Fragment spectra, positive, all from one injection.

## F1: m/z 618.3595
over 25%: 341.3042 [C21H41O3+]
5 to 25%: 155.0103 [C3H8O5P+], 521.3380
Assignment: Tentatively the lipid LPI 18:0 (C27H53O12P, [M+NH4]+). Confidence 0.56. RT 402 s. Energy setting: 27.5.

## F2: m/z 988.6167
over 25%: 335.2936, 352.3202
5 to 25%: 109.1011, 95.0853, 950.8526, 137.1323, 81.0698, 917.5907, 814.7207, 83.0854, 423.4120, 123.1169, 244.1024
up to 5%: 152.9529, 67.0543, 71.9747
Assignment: Fragments with one fitting formula: 137.1323 C10H17+, 123.1169 C9H15+, 109.1011 C8H13+, 95.0853 C7H11+, 83.0854 C6H11+, 81.0698 C6H9+. No formula scored well. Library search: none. RT 404 s. Energy setting: 27.5.

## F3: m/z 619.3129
over 25%: 619.3138 [C27H53N2NaO8PS+ (precursor)], 521.3374 [C27H50N2NaO4S+], 409.2863, 342.3084
5 to 25%: 539.3474 [C27H52N2NaO5S+], 341.3043, 155.0103, 465.2755, 601.3033 [C27H51N2NaO7PS+]
up to 5%: 492.3101 [C26H47NNaO4S+], 381.0828, 499.3571, 194.1816, 229.1845, 541.4172, 95.0858
Assignment: [M+Na]+ of C27H53N2O8PS; a weak lead is hexadecanoyl-4'-phosphopantetheine, CCCCCCCCCCCCCCCC(=O)SCCNC(=O)CCNC(=O)C(O)C(C)(C)COP(=O)(O)O or something close to it. Another ion of the same compound would help confirm this. Confidence 0.59. RT 403 s. Energy setting: 27.5.

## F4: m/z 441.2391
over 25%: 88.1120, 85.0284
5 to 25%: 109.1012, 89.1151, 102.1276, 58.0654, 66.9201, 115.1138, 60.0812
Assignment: Composition C25H38KO4+; not identified further. Another ion of the same compound would help confirm this. Much of the strong signal is not assigned to this ion. RT 408 s. Energy setting: 27.5.

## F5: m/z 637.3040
over 25%: 581.2416 [C29H43O8P2+], 525.1796 [C25H35O8P2+]
5 to 25%: 393.0848 [C15H23O8P2+], 337.0228 [C11H15O8P2+], 469.1154 [C21H27O8P2+], 637.3053 [C33H51O8P2+ (precursor)], 57.0702 [C4H9+]
up to 5%: 147.1165 [C11H15+], 239.0463 [C11H12O4P+]
Assignment: [M+H]+ of C33H50O8P2; best candidate, uncertain: CC(C)(C)c1ccc(OP2(=O)OCC3(CO2)COP(=O)(Oc2ccc(C(C)(C)C)cc2C(C)(C)C)OC3)c(C(C)(C)C)c1. Class: Organic phosphoric acids and derivatives. Confidence 0.65. RT 408 s. Energy setting: 27.5.
Possible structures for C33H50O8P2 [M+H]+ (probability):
- CC(C)(C)c1ccc(OP2(=O)OCC3(CO2)COP(=O)(Oc2ccc(C(C)(C)C)cc2C(C)(C)C)OC3)c(C(C)(C)C)c1, p=65%
- none of these, p=35%

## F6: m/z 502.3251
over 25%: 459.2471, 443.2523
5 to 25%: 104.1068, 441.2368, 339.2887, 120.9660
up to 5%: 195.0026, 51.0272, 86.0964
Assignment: Composition C24H50NNaO6P+; not identified further. Much of the strong signal is not assigned to this ion. The spectrum may be mixed. RT 394 s. Energy setting: 27.5.

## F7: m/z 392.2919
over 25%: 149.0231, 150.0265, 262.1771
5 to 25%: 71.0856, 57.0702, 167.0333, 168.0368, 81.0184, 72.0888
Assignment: Fragments with one fitting formula: 71.0856 C5H11+, 57.0702 C4H9+. No formula scored well. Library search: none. RT 393 s. Energy setting: 27.5.

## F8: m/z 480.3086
over 25%: 104.1068 [C5H14NO+], 86.0963 [C5H12N+], 184.0730
5 to 25%: 339.2887 [C21H39O3+], 240.0991 [C8H19NO5P+], 181.0257 [C5H10O5P+], 124.9997 [C2H6O4P+]
up to 5%: 60.0810 [C3H10N+], 62.0603
Assignment: Composition C23H47NO7P+; not identified further. Class: Glycerophospholipids. A better scan would help confirm this. Confidence 0.97. The spectrum may be mixed. RT 399 s. Energy setting: 27.5.

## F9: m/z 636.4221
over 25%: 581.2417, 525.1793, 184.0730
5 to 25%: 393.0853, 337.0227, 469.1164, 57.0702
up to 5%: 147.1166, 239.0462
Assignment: Composition C32H63NO9P+; not identified further. A better scan would help confirm this. Much of the strong signal is not assigned to this ion. RT 400 s. Energy setting: 27.5.

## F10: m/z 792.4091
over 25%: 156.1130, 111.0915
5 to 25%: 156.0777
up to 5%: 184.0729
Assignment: Fragments with one fitting formula: 156.1130 C7H14N3O+, 111.0915 C6H11N2+. No formula scored well. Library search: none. RT 403 s. Energy setting: 27.5.

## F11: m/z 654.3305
over 25%: 581.2417 [C29H43O8P2+], 525.1793 [C25H35O8P2+], 637.3043 [C33H51O8P2+]
5 to 25%: 393.0854 [C15H23O8P2+]
up to 5%: 469.1178 [C21H27O8P2+], 337.0233
Assignment: [M+NH4]+ of C33H50O8P2; best candidate, uncertain: CC(C)(C)c1ccc(OP2(=O)OCC3(CO2)COP(=O)(Oc2ccc(C(C)(C)C)cc2C(C)(C)C)OC3)c(C(C)(C)C)c1. Confidence 0.65. RT 408 s. Energy setting: 27.5.
Possible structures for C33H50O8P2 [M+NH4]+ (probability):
- CC(C)(C)c1ccc(OP2(=O)OCC3(CO2)COP(=O)(Oc2ccc(C(C)(C)C)cc2C(C)(C)C)OC3)c(C(C)(C)C)c1, p=65%
- none of these, p=35%

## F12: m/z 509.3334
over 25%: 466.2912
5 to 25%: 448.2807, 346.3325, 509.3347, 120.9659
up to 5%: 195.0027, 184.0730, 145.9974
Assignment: No formula scored well. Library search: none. RT 393 s. Energy setting: 27.5.

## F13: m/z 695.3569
over 25%: 59.0607 [C2H7N2+]
5 to 25%: 60.0810 [C3H10N+], 581.2427 [C29H43O8P2+]
Assignment: Tentative composition C35H57N2O8P2+. Another ion of the same compound would help confirm this. Confidence 0.76. RT 400 s. Energy setting: 27.5.

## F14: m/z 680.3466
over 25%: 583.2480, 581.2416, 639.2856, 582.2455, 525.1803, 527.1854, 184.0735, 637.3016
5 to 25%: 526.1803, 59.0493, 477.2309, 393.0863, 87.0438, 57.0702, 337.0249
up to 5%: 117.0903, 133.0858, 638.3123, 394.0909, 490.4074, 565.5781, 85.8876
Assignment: Fragments with one fitting formula: 87.0438 C4H7O2+, 59.0493 C3H7O+, 57.0702 C4H9+. No formula scored well. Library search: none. RT 403 s. Energy setting: 27.5.

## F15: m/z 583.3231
over 25%: 155.0100 [C3H8O5P+], 341.3041 [C21H41O3+]
5 to 25%: 71.0855 [C5H11+], 95.0853 [C7H11+], 57.0702 [C4H9+], 98.9840 [H4O4P+], 97.1011 [C7H13+], 85.1011 [C6H13+], 81.0697 [C6H9+], 109.1008 [C8H13+], 83.0854 [C6H11+], 123.1164 [C9H15+], 267.2676 [C18H35O+], 109.0282 [C6H5O2+]
up to 5%: 111.1170 [C8H15+], 317.0629 [C9H18O10P+]
Assignment: Tentatively the lipid LPI 18:0 (C27H53O12P, [M+H-H2O]+). Confidence 0.66. RT 405 s. Energy setting: 27.5.

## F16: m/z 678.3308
over 25%: 581.2418 [C29H43O8P2+], 525.1796 [C25H35O8P2+]
5 to 25%: 637.3041 [C33H51O8P2+], 393.0851 [C15H23O8P2+], 337.0228 [C11H15O8P2+]
up to 5%: 469.1177 [C21H27O8P2+], 57.0702, 184.0729
Assignment: Tentative composition C35H54NO8P2+. Another ion of the same compound would help confirm this. Confidence 0.72. RT 404 s. Energy setting: 27.5.

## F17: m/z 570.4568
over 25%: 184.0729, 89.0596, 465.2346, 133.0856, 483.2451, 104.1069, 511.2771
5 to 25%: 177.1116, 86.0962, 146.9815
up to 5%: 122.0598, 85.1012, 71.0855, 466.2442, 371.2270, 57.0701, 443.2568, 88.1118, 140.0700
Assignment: Fragments with one fitting formula: 133.0856 C6H13O3+, 104.1069 C5H14NO+, 89.0596 C4H9O2+, 86.0962 C5H12N+. Often a marker: 133.0856 (polyethylene glycol unit), 104.1069 (choline), 89.0596 (polyethylene glycol unit); isomers are possible. No formula scored well. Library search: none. The spectrum may be mixed. RT 405 s. Energy setting: 27.5.

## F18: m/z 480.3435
over 25%: 339.2887 [C21H39O3+]
5 to 25%: 104.1068 [C5H14NO+], 480.3444 [C24H51NO6P+ (precursor)], 62.0603 [C2H8NO+], 308.2942 [C20H38NO+], 86.0964 [C5H12N+], 184.0730, 155.0100 [C3H8O5P+], 240.0990 [C8H19NO5P+]
up to 5%: 181.0259 [C5H10O5P+], 265.2516
Assignment: Likely the lipid LPC O-16:1 (C24H50NO6P, [M+H]+). Confidence 0.81. The spectrum may be mixed. RT 393 s. Energy setting: 27.5.

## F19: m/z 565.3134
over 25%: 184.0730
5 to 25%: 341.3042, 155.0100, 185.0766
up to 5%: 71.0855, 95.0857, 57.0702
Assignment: Tentative formulas, best first: C33H42N4NaO3+ 0.10. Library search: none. The spectrum may be mixed. RT 398 s. Energy setting: 27.5.

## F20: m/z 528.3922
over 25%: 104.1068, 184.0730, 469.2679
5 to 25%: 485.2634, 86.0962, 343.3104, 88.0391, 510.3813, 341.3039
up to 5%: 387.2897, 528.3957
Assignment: Fragments with one fitting formula: 104.1068 C5H14NO+, 88.0391 C3H6NO2+, 86.0962 C5H12N+. Often a marker: 104.1068 (choline); isomers are possible. No formula scored well. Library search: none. RT 409 s. Energy setting: 27.5.

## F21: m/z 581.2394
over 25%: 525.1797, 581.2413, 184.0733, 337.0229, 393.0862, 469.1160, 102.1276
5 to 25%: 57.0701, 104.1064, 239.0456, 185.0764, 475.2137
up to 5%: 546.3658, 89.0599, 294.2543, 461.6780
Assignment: Fragments with one fitting formula: 104.1064 C5H14NO+, 102.1276 C6H16N+, 57.0701 C4H9+. No formula scored well. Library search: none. RT 403 s. Energy setting: 27.5.

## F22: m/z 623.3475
over 25%: 525.3712 [C29H53N2O4S+], 283.0182, 443.2523, 261.1262, 341.3043 [C21H41O3+], 265.0078
5 to 25%: 461.2624, 203.0524 [C12H11OS+], 176.9918, 184.0965 [C9H14NO3+], 159.0583 [C6H11N2OS+], 381.2965, 183.0418 [C5H12O5P+], 605.3040, 359.1042 [C11H24N2O7PS+], 357.0555, 243.1163, 175.0529 [C6H11N2O2S+], 120.9654
up to 5%: 184.0728, 57.0702, 265.2515
Assignment: [M+H]+ of C29H55N2O8PS; a weak lead is CCCCCCCCC=CCCCCCCCC(=O)SCCNC(=O)CCNC(=O)C(O)C(C)(C)COP(=O)(O)O or something close to it. Confidence 0.62. The spectrum may be mixed. RT 404 s. Energy setting: 27.5.
Possible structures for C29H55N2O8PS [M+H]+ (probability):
- CCCCCCCCC=CCCCCCCCC(=O)SCCNC(=O)CCNC(=O)C(O)C(C)(C)COP(=O)(O)O, p=62%
- none of these, p=38%

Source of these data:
Instrument: Thermo Q Exactive Orbitrap
Study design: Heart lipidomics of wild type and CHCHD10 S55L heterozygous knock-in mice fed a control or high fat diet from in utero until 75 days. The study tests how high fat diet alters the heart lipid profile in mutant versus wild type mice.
Run type: pooled QC
Method: positive mode
This injection: material: Heart; sample source: Heart; treatment: Control Diet
Project: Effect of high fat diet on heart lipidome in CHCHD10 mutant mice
